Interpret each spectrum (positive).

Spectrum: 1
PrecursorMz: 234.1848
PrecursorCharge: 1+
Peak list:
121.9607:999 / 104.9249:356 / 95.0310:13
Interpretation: Composition C15H24NO+; not identified further. A better scan would help confirm this. Much of the strong signal is not assigned to this ion. Retention 80.4 min. CE 35.

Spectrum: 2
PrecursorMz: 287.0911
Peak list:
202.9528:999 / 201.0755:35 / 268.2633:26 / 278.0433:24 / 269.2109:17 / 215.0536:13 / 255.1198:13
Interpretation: Composition C16H15O5+; not identified further. A better scan would help confirm this. Much of the strong signal is not assigned to this ion. Retention 80.4 min. CE 35.

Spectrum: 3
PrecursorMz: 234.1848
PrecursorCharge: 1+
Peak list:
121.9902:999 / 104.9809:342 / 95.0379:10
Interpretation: Composition C15H24NO+; not identified further. A better scan would help confirm this. Much of the strong signal is not assigned to this ion. Retention 80.4 min. CE 35.

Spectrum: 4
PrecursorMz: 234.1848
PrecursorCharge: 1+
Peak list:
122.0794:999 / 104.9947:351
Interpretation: Composition C15H24NO+; not identified further. A better scan would help confirm this. Much of the strong signal is not assigned to this ion. Retention 80.5 min. CE 35.

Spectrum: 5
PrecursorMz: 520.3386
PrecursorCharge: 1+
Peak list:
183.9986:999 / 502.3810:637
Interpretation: Composition C26H51NO7P+; not identified further. A better scan would help confirm this. Retention 80.5 min. CE 35.

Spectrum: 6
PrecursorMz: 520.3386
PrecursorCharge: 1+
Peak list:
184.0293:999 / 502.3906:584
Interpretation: Composition C26H51NO7P+; not identified further. A better scan would help confirm this. Retention 80.5 min. CE 35.

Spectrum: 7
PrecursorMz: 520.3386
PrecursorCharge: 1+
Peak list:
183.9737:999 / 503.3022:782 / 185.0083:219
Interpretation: Composition C26H51NO7P+; not identified further. A better scan would help confirm this. Retention 80.5 min. CE 35.

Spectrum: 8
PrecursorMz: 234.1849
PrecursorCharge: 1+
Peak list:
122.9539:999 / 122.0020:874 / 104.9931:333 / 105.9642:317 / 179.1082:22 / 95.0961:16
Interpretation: Ion formula probably C15H24NO+. Much of the strong signal is not assigned to this ion. Retention 80.5 min. CE 35.

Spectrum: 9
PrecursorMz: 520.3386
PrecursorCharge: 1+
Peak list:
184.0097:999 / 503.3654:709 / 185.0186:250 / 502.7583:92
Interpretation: Composition C26H51NO7P+; not identified further. A better scan would help confirm this. Much of the strong signal is not assigned to this ion. Retention 80.6 min. CE 35.

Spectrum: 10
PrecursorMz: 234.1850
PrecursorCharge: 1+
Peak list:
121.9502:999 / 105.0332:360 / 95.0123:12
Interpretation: Ion formula probably C15H24NO+. Much of the strong signal is not assigned to this ion. Retention 80.8 min. CE 35.

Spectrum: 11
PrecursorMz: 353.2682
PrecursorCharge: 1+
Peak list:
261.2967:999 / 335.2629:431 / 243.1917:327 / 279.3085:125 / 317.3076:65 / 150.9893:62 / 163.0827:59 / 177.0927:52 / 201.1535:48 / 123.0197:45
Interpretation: Composition C21H37O4+; not identified further. A better scan would help confirm this. Much of the strong signal is not assigned to this ion. Retention 80.8 min. CE 35.

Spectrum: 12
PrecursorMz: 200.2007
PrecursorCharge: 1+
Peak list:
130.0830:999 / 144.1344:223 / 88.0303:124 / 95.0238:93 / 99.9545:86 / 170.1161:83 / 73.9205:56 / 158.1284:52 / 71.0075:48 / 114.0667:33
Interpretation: Ion formula probably C12H26NO+. A better scan would help confirm this. Much of the strong signal is not assigned to this ion. Retention 81.1 min. CE 35.

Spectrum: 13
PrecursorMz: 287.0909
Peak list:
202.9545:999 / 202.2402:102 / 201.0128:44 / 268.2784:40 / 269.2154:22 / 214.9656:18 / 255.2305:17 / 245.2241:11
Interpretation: Composition C16H15O5+; not identified further. A better scan would help confirm this. Much of the strong signal is not assigned to this ion. Retention 81.5 min. CE 35.

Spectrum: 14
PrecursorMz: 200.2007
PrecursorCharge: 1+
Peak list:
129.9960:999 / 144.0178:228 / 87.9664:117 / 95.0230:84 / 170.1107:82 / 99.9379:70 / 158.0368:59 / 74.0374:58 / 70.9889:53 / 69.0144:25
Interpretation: Ion formula probably C12H26NO+. Much of the strong signal is not assigned to this ion. Retention 81.5 min. CE 35.

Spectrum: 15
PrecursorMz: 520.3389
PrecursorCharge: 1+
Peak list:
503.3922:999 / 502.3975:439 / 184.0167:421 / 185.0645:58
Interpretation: Ion formula probably C26H51NO7P+. Much of the strong signal is not assigned to this ion. Retention 81.6 min. CE 35.

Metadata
Listed for the study as a whole: Petroselinum crispum, blank sample
MS platform: LTQ-FT (Thermo Fisher Scientific)
Sample: cultivar: Paramount; treatment: greenhouse grown, 34S labeled; tissue: shoot
Title: LC-MS analysis of parsley
Repository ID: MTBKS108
